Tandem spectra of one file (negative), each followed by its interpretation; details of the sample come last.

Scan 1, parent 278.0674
- abundant [> 33 %]: 119.0504 [C8H7O- loss of C5H5NO5] 278.0671 [C13H12NO6- precursor]
- less abundant [8–33 %]: 71.0139 [C3H3O2-] 114.0199 [C4H4NO3- loss of C9H8O3] 115.0039 [C4H3O4- loss of C9H9NO2] 132.0304 [C4H6NO4- loss of C9H6O2] 162.0562 [C9H8NO2- loss of C4H4O4] 163.0403 [C9H7O3- loss of C4H5NO3] 216.0668 [C12H10NO3- loss of CH2O3]
- low abundance [≤ 8 %]: 88.0404 93.0347 [C6H5O- loss of C7H7NO5] 145.0299 [C9H5O2- loss of C4H7NO4] 147.0454 [C9H7O2- loss of C4H5NO4] 234.0780 [C12H12NO4- loss of CO2]
ID: Tentatively N-Coumaroyl-aspartic acid, O=C(O)CC(NC(=O)C=Cc1ccc(O)cc1)C(=O)O or a related isomer (C13H13NO6, [M-H]-). Likely class: Carboxylic acids and derivatives. CE 27.5.
Candidates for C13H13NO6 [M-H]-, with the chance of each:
0.34 N-Coumaroyl-aspartic acid, O=C(O)CC(NC(=O)C=Cc1ccc(O)cc1)C(=O)O
0.12 O=C(O)CC(NC(=O)C=Cc1cccc(O)c1)C(=O)O
0.54 other

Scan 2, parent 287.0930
- abundant [> 33 %]: 108.0219 [C6H4O2-•] 123.0454 [C7H7O2- loss of C9H8O3] 165.0195 [C8H5O4- loss of C8H10O] 287.0927 [C16H15O5- precursor]
- less abundant [8–33 %]: 123.0092 135.0454 [C8H7O2- loss of C8H8O3] 166.0272 [C8H6O4-•] 179.0352 [C9H7O4- loss of C7H8O] 181.0509 [C9H9O4- loss of C7H6O]
- low abundance [≤ 8 %]: 109.0304 [C6H5O2- loss of C10H10O3] 121.0297 [C7H5O2- loss of C9H10O3] 124.0489 137.0247 [C7H5O3- loss of C9H10O2] 163.0405
ID: Tentatively COc1cc(O)ccc1C(=O)C(O)Cc1ccc(O)cc1 or a related isomer (C16H16O5, [M-H]-). Likely class: Linear 1,3-diarylpropanoids. CE 27.5.
Candidates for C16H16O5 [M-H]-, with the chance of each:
0.12 COc1cc(O)ccc1C(=O)C(O)Cc1ccc(O)cc1
0.88 other

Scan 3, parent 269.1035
- abundant [> 33 %]: 87.0453 [C4H7O2- loss of C9H10O4] 225.1134 [C12H17O4- loss of CO2]
- less abundant [8–33 %]: 67.0554 [C5H7-] 97.0297 [C5H5O2- loss of C8H12O4] 113.0610 [C6H9O2- loss of C7H8O4] 181.1237 [C11H17O2- loss of C2O4] 269.1037 [C13H17O6- precursor]
- low abundance [≤ 8 %]: 57.0345 [C3H5O-] 95.0503 [C6H7O- loss of C7H10O5] 99.0452 [C5H7O2- loss of C8H10O4] 114.0688 163.1131 [C11H15O- loss of C2H2O5] 207.1754 226.1170
ID: Likely formula C13H18O6 ([M-H]-, ion C13H17O6-). CE 27.5.

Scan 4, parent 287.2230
- abundant [> 33 %]: 59.0139 [C2H3O2-] 287.2226 [C16H31O4- precursor]
- less abundant [8–33 %]: 83.0503 [C5H7O-] 107.0504 [C7H7O- loss of C9H24O3] 130.0426 143.0504 145.0660 159.0816 161.0246 173.0972 227.2021 [C14H27O2- loss of C2H4O2] 243.1392
- low abundance [≤ 8 %]: 157.0661 217.0869
ID: Tentative composition C16H31O4-. CE 27.5.

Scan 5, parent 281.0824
- abundant [> 33 %]: 119.0504 [C8H7O- loss of C9H6O3]
- less abundant [8–33 %]: 281.0823 [C17H13O4- precursor]
- low abundance [≤ 8 %]: 120.0536
ID: Likely formula C17H14O4 ([M-H]-, ion C17H13O4-). CE 27.5.

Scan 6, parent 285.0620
- abundant [> 33 %]: 108.0219 [C6H4O2-•] 152.0117 [C7H4O4-•] 153.0196 [C7H5O4- loss of C5H8O4] 285.0620 [C12H13O8- precursor]
- less abundant [8–33 %]: 109.0300 [C6H5O2- loss of C6H8O6]
ID: Tentatively O=C(O)c1cc(OC2OCC(O)C(O)C2O)ccc1O or a related isomer (C12H14O8, [M-H]-). CE 27.5.
Candidates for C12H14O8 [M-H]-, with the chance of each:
0.41 O=C(O)c1cc(OC2OCC(O)C(O)C2O)ccc1O
0.04 2,3-dihydroxybenzoic acid, O=C(O)c1cccc(OC2OCC(O)C(O)C2O)c1O
0.55 other

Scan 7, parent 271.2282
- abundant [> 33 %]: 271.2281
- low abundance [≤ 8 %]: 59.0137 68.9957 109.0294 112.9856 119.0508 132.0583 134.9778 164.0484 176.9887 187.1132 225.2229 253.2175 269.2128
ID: Tentative composition C16H31O3-. CE 27.5.

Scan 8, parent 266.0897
- abundant [> 33 %]: 134.0474 [C5H4N5- deprotonated adenine]
- less abundant [8–33 %]: 266.0898 [C10H12N5O4- precursor]
- low abundance [≤ 8 %]: 107.0365 [C4H3N4- loss of C6H9NO4]
ID: [M-H]- of C10H13N5O4, probably Adenosine, Nc1ncnc2c1ncn2C1OC(CO)C(O)C1O. CE 27.5.
Candidates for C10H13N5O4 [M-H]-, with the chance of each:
0.78 Adenosine, Nc1ncnc2c1ncn2C1OC(CO)C(O)C1O
0.22 other

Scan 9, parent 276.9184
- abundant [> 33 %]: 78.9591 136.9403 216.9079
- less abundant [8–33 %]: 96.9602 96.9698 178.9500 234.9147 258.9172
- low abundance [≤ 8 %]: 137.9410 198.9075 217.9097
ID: Reads as inorganic or metal-containing ion. CE 27.5.

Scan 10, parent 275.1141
- abundant [> 33 %]: 113.0610 [C6H9O2- loss of C6H10O5]
ID: Likely formula C12H20O7 ([M-H]-, ion C12H19O7-). CE 27.5.

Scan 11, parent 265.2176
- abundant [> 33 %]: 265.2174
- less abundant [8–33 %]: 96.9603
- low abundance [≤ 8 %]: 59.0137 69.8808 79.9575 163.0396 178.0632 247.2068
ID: Tentative composition C17H29O2-. CE 27.5.

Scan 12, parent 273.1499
- abundant [> 33 %]: 148.0533 [C9H8O2-•] 180.0430 203.1080 [C13H15O2- loss of C4H6O] 273.1500 [C17H21O3- precursor]
- less abundant [8–33 %]: 255.1395 [C17H19O2- loss of H2O]
- low abundance [≤ 8 %]: 204.1118
ID: Likely formula C17H22O3 ([M-H]-, ion C17H21O3-). CE 27.5.

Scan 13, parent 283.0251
- abundant [> 33 %]: 268.0379 283.0252 [C15H7O6- precursor]
- less abundant [8–33 %]: 135.0090 183.0453 [C12H7O2- loss of C3O4] 211.0401 [C13H7O3- loss of C2O3] 227.0351 [C13H7O4- loss of C2O2] 237.0195 240.0426 255.0303 265.0145
- low abundance [≤ 8 %]: 91.0190 209.0246 239.0355 266.0213
ID: Ion formula C15H7O6-; adduct and structure open. CE 27.5.

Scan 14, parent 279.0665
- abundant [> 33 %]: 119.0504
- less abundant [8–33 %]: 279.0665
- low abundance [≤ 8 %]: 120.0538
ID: Ion formula C17H11O4-; adduct and structure open. CE 27.5.

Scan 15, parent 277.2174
- abundant [> 33 %]: 277.2175 [C18H29O2- precursor]
- low abundance [≤ 8 %]: 59.0139 [C2H3O2-] 71.0140 [C3H3O2-] 275.2036
ID: Likely formula C18H30O2 ([M-H]-, ion C18H29O2-). CE 27.5.

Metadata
Species named by the depositors: Rhynchosia volubilis
Instrument: Q Exactive
Data set: Reference metabolome of Rhynchosia volubilis, several tissues, redundant spectra removed
